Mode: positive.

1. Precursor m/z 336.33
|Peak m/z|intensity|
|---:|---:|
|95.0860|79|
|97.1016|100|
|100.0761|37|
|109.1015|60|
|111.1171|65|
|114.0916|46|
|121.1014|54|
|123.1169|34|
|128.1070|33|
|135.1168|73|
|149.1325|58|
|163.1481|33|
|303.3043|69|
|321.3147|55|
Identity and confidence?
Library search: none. Formula: undetermined. Fragments with one fitting formula: 135.1168 C10H15+, 123.1169 C9H15+, 121.1014 C9H13+, 114.0916 C6H12NO+, 111.1171 C8H15+, 109.1015 C8H13+, 100.0761 C5H10NO+, 97.1016 C7H13+, 95.0860 C7H11+. It comes off at 60.6 min.

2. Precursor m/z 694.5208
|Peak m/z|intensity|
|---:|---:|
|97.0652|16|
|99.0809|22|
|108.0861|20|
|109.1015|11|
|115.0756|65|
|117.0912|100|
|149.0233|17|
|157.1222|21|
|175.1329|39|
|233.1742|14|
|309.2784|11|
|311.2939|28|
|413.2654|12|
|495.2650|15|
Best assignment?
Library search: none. Formula: undetermined. Fragments with one fitting formula: 117.0912 C6H13O2+, 115.0756 C6H11O2+, 109.1015 C8H13+, 99.0809 C6H11O+, 97.0652 C6H9O+. It comes off at 59.8 min.

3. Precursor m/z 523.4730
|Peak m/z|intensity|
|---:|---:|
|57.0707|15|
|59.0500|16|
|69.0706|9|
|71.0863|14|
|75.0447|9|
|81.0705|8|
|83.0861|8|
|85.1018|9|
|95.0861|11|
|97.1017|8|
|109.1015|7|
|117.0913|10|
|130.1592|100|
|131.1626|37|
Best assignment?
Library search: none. Formula: undetermined. Fragments with one fitting formula: 130.1592 C8H20N+, 117.0913 C6H13O2+, 109.1015 C8H13+, 97.1017 C7H13+, 95.0861 C7H11+, 85.1018 C6H13+, 83.0861 C6H11+, 81.0705 C6H9+, 75.0447 C3H7O2+, 71.0863 C5H11+, 69.0706 C5H9+, 59.0500 C3H7O+, 57.0707 C4H9+. It comes off at 59.9 min.

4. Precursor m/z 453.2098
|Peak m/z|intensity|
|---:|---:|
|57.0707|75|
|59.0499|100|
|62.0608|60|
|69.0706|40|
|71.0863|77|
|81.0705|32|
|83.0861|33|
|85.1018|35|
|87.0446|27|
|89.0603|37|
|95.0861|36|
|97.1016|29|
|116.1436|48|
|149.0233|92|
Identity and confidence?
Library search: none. Formula: undetermined. Fragments with one fitting formula: 116.1436 C7H18N+, 97.1016 C7H13+, 95.0861 C7H11+, 89.0603 C4H9O2+, 87.0446 C4H7O2+, 85.1018 C6H13+, 83.0861 C6H11+, 81.0705 C6H9+, 71.0863 C5H11+, 69.0706 C5H9+, 62.0608 C2H8NO+, 59.0499 C3H7O+, 57.0707 C4H9+. Possible markers: 89.0603 (polyethylene glycol unit). It comes off at 60.7 min.

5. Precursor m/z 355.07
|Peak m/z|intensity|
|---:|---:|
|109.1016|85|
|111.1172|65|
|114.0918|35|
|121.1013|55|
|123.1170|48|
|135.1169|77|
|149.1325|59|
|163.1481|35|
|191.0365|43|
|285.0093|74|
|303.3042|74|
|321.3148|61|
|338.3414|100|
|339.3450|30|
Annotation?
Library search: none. Formula: undetermined. Fragments with one fitting formula: 149.1325 C11H17+, 135.1169 C10H15+, 123.1170 C9H15+, 121.1013 C9H13+, 114.0918 C6H12NO+, 111.1172 C8H15+, 109.1016 C8H13+. It comes off at 62.0 min.

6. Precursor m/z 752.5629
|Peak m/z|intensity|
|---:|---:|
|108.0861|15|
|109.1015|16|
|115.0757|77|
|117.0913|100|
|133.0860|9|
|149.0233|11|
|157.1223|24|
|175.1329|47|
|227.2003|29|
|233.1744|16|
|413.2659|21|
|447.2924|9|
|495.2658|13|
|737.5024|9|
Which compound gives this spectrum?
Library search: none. Formula: undetermined. Fragments with one fitting formula: 117.0913 C6H13O2+, 115.0757 C6H11O2+, 109.1015 C8H13+. It comes off at 60.7 min.

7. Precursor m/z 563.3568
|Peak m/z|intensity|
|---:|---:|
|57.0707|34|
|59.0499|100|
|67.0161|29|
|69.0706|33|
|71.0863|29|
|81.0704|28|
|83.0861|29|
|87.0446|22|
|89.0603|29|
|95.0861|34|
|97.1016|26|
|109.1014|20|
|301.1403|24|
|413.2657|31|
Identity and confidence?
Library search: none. Formula: undetermined. Fragments with one fitting formula: 109.1014 C8H13+, 97.1016 C7H13+, 95.0861 C7H11+, 89.0603 C4H9O2+, 87.0446 C4H7O2+, 83.0861 C6H11+, 81.0704 C6H9+, 71.0863 C5H11+, 69.0706 C5H9+, 59.0499 C3H7O+, 57.0707 C4H9+. Possible markers: 89.0603 (polyethylene glycol unit). It comes off at 59.9 min.

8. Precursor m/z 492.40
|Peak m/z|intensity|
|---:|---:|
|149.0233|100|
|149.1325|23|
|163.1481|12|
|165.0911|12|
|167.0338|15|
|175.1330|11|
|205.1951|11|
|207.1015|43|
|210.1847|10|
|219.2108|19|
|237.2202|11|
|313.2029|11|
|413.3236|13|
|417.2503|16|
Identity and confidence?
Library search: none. Formula: undetermined. Fragments with one fitting formula: 149.1325 C11H17+. It comes off at 60.7 min.

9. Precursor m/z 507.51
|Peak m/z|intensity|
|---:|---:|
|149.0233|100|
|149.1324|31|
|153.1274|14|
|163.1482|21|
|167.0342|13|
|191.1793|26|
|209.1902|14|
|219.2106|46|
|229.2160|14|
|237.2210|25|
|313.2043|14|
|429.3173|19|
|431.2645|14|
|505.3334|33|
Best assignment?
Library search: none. Formula: undetermined. Fragments with one fitting formula: 163.1482 C12H19+. It comes off at 61.9 min.

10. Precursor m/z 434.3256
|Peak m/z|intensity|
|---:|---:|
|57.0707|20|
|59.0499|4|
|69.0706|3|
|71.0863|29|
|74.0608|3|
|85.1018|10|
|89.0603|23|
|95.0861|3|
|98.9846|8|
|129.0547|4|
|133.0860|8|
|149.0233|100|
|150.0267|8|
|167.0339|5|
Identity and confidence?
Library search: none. Formula: undetermined. Fragments with one fitting formula: 89.0603 C4H9O2+, 85.1018 C6H13+, 71.0863 C5H11+, 57.0707 C4H9+. Possible markers: 89.0603 (polyethylene glycol unit). It comes off at 62.0 min.

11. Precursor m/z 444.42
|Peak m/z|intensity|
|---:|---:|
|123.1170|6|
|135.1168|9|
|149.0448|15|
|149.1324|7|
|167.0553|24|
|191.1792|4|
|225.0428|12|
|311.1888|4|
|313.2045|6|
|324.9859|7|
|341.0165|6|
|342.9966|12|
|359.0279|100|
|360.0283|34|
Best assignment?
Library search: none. Formula: undetermined. Fragments with one fitting formula: 135.1168 C10H15+, 123.1170 C9H15+. It comes off at 59.9 min.

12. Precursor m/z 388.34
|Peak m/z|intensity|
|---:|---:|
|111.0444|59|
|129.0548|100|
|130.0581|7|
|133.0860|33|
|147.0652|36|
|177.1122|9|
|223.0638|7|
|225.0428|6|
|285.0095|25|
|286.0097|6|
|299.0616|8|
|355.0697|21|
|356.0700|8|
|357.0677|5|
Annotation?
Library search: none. Formula: undetermined. Fragments with one fitting formula: 129.0548 C6H9O3+, 111.0444 C6H7O2+. It comes off at 60.5 min.

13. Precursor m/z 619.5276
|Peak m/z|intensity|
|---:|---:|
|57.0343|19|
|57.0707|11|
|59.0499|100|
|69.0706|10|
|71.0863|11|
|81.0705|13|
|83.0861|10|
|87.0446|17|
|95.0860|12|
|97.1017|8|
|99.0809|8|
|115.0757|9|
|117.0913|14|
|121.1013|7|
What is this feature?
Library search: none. Formula: undetermined. Fragments with one fitting formula: 121.1013 C9H13+, 117.0913 C6H13O2+, 115.0757 C6H11O2+, 99.0809 C6H11O+, 97.1017 C7H13+, 95.0860 C7H11+, 87.0446 C4H7O2+, 83.0861 C6H11+, 81.0705 C6H9+, 71.0863 C5H11+, 69.0706 C5H9+, 59.0499 C3H7O+, 57.0707 C4H9+, 57.0343 C3H5O+. It comes off at 61.3 min.

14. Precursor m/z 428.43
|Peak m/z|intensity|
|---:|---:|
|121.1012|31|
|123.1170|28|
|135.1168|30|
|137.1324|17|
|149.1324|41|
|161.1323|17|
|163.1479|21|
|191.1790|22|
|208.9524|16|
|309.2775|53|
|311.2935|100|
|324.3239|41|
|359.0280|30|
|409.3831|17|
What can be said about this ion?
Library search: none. Formula: undetermined. Fragments with one fitting formula: 137.1324 C10H17+, 135.1168 C10H15+, 123.1170 C9H15+, 121.1012 C9H13+. It comes off at 60.4 min.

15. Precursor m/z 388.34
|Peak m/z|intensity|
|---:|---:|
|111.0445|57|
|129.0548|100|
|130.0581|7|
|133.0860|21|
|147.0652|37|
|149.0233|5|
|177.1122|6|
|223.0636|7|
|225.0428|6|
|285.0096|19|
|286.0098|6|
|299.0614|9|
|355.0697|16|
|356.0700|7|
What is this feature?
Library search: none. Formula: undetermined. Fragments with one fitting formula: 129.0548 C6H9O3+, 111.0445 C6H7O2+. It comes off at 61.4 min.

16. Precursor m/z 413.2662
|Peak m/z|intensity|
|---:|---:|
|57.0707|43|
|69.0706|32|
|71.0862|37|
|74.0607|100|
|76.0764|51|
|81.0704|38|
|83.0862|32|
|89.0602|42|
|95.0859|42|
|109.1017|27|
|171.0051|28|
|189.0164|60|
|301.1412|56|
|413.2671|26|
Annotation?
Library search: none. Formula: undetermined. Fragments with one fitting formula: 109.1017 C8H13+, 95.0859 C7H11+, 89.0602 C4H9O2+, 83.0862 C6H11+, 81.0704 C6H9+, 76.0764 C3H10NO+, 74.0607 C3H8NO+, 71.0862 C5H11+, 69.0706 C5H9+. Possible markers: 89.0602 (polyethylene glycol unit). It comes off at 61.3 min.

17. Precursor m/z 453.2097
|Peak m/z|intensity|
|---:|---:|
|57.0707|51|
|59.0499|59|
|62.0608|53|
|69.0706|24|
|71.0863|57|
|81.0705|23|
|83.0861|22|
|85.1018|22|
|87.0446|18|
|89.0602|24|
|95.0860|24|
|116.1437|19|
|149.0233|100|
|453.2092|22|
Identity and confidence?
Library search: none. Formula: undetermined. Fragments with one fitting formula: 116.1437 C7H18N+, 95.0860 C7H11+, 89.0602 C4H9O2+, 87.0446 C4H7O2+, 85.1018 C6H13+, 83.0861 C6H11+, 81.0705 C6H9+, 71.0863 C5H11+, 69.0706 C5H9+, 62.0608 C2H8NO+, 59.0499 C3H7O+, 57.0707 C4H9+. Possible markers: 89.0602 (polyethylene glycol unit). It comes off at 61.5 min.

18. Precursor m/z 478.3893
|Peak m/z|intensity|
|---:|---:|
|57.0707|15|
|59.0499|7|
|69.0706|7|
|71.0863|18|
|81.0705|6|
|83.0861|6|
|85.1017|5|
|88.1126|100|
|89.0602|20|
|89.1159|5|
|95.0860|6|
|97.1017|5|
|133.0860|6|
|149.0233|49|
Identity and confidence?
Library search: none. Formula: undetermined. Fragments with one fitting formula: 97.1017 C7H13+, 95.0860 C7H11+, 89.0602 C4H9O2+, 88.1126 C5H14N+, 85.1017 C6H13+, 83.0861 C6H11+, 81.0705 C6H9+, 71.0863 C5H11+, 69.0706 C5H9+, 59.0499 C3H7O+, 57.0707 C4H9+. Possible markers: 89.0602 (polyethylene glycol unit). It comes off at 60.7 min.

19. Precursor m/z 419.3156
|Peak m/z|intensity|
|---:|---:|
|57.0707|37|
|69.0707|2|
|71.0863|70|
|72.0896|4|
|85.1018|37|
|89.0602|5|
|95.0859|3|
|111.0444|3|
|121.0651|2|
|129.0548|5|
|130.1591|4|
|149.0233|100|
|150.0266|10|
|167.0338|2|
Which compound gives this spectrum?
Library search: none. Formula: undetermined. Fragments with one fitting formula: 129.0548 C6H9O3+, 85.1018 C6H13+, 71.0863 C5H11+, 57.0707 C4H9+. It comes off at 60.7 min.

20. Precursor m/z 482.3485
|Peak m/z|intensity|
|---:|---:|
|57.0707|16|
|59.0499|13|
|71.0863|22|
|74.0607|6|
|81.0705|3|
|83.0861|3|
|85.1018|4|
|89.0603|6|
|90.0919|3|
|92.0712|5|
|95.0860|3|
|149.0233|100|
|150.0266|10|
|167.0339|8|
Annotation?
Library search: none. Formula: undetermined. Fragments with one fitting formula: 92.0712 C3H10NO2+, 89.0603 C4H9O2+, 74.0607 C3H8NO+, 71.0863 C5H11+, 59.0499 C3H7O+, 57.0707 C4H9+. It comes off at 61.3 min.

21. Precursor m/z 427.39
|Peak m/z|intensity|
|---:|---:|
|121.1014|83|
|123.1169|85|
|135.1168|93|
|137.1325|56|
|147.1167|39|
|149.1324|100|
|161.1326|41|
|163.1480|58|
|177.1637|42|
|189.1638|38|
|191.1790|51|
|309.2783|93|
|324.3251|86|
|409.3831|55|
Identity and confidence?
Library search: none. Formula: undetermined. Fragments with one fitting formula: 161.1326 C12H17+, 137.1325 C10H17+, 135.1168 C10H15+, 123.1169 C9H15+, 121.1014 C9H13+. It comes off at 59.8 min.

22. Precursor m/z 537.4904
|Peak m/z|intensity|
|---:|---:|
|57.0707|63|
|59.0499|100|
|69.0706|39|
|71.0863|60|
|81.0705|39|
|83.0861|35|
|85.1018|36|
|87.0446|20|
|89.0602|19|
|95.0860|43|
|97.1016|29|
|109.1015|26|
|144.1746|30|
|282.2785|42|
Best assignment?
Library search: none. Formula: undetermined. Fragments with one fitting formula: 109.1015 C8H13+, 97.1016 C7H13+, 95.0860 C7H11+, 89.0602 C4H9O2+, 87.0446 C4H7O2+, 85.1018 C6H13+, 83.0861 C6H11+, 81.0705 C6H9+, 71.0863 C5H11+, 69.0706 C5H9+, 59.0499 C3H7O+, 57.0707 C4H9+. Possible markers: 89.0602 (polyethylene glycol unit). It comes off at 60.5 min.

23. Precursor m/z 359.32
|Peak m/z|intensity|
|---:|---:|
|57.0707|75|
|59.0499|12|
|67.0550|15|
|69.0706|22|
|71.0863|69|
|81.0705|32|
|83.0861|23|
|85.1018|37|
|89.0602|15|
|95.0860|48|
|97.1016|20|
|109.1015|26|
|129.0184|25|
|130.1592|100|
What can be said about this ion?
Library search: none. Formula: undetermined. Fragments with one fitting formula: 130.1592 C8H20N+, 109.1015 C8H13+, 97.1016 C7H13+, 95.0860 C7H11+, 89.0602 C4H9O2+, 85.1018 C6H13+, 83.0861 C6H11+, 81.0705 C6H9+, 71.0863 C5H11+, 69.0706 C5H9+, 67.0550 C5H7+, 59.0499 C3H7O+, 57.0707 C4H9+. It comes off at 61.4 min.

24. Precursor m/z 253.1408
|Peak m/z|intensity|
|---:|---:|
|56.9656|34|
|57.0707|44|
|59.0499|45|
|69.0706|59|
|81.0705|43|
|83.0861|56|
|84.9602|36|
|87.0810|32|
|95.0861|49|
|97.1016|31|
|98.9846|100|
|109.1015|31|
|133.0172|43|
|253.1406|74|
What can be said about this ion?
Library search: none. Formula: undetermined. Fragments with one fitting formula: 109.1015 C8H13+, 97.1016 C7H13+, 95.0861 C7H11+, 87.0810 C5H11O+, 83.0861 C6H11+, 81.0705 C6H9+, 69.0706 C5H9+, 59.0499 C3H7O+, 57.0707 C4H9+. It comes off at 59.9 min.

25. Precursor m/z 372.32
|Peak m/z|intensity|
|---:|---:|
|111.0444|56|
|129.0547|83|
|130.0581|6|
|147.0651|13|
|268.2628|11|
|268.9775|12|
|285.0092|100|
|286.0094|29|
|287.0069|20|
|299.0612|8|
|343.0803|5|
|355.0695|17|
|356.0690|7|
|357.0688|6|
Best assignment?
Tentative composition C22H43O4+. What was isolated is the M+1 isotope of that ion. It comes off at 60.0 min.

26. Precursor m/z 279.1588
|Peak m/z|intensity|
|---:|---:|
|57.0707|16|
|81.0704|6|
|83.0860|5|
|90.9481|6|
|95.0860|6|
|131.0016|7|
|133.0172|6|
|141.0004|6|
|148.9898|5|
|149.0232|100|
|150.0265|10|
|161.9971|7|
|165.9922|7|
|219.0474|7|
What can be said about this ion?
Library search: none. Formula: undetermined. Fragments with one fitting formula: 95.0860 C7H11+, 83.0860 C6H11+, 81.0704 C6H9+, 57.0707 C4H9+. It comes off at 62.0 min.

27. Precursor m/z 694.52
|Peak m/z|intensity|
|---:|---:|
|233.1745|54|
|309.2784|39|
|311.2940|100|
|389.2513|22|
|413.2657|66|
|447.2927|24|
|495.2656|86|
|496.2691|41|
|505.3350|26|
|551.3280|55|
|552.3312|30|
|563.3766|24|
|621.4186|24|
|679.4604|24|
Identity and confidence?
Reads as siloxane background ion. A better scan would help confirm this. Confidence 0.93. It comes off at 61.4 min.

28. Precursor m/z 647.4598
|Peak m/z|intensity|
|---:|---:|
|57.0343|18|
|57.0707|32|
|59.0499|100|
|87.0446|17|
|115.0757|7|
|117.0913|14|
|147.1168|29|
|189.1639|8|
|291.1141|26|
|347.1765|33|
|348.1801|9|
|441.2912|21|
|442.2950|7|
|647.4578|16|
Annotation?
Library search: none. Formula: undetermined. Fragments with one fitting formula: 117.0913 C6H13O2+, 115.0757 C6H11O2+, 87.0446 C4H7O2+, 59.0499 C3H7O+, 57.0707 C4H9+, 57.0343 C3H5O+. It comes off at 60.0 min.

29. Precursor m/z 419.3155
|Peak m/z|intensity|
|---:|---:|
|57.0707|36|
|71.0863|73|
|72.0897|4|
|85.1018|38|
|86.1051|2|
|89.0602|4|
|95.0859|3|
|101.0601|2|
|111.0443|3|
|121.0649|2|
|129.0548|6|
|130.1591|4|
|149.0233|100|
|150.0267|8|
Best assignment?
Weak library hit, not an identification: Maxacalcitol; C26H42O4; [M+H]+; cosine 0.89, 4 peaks. Formula: undetermined. Fragments with one fitting formula: 129.0548 C6H9O3+, 85.1018 C6H13+, 71.0863 C5H11+, 57.0707 C4H9+. It comes off at 59.8 min.

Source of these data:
Organism or sample type: Theonella swinhoei
MS platform: Q Exactive
Study design: Extracts of Theonella swinhoei (white chemotype) sponges from Israel and Japan were analysed by LC-MS to study production of theonellamide peptides. Runs cover whole sponge, separated cell fractions and different extraction or acquisition settings.
Preparation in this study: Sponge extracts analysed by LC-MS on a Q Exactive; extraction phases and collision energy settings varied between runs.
Project: Theonella swinhoei (white chemotype)
